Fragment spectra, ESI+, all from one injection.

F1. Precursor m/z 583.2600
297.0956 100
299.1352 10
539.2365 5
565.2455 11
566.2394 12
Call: Tentative formulas, best first: C29H40N2NaO9+ (score 0.67, explains 72%); C24H44N2O12P+ (score 0.33, explains 72%). Top candidate: [M+Na]+ of C29H40N2O9. tR 2.3 min.

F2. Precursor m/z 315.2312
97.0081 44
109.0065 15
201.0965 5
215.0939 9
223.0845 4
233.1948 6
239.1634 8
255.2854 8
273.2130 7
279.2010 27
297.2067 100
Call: The ion is C21H31O2+. This scan alone may not settle the call. Some main peaks are unassigned, so the spectrum may be mixed. tR 4.7 min.

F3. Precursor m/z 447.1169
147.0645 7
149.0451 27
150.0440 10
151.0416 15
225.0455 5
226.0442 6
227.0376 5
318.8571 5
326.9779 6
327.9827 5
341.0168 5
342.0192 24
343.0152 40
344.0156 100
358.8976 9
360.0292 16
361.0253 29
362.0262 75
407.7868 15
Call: Unassigned. tR 9.4 min.

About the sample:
Sample origin: Homo sapiens
Mass spectrometer: LTQ Velos ETD
Clinical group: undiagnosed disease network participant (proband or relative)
Material: blood plasma
Method: LC-MS/MS lipidomics, positive mode
Data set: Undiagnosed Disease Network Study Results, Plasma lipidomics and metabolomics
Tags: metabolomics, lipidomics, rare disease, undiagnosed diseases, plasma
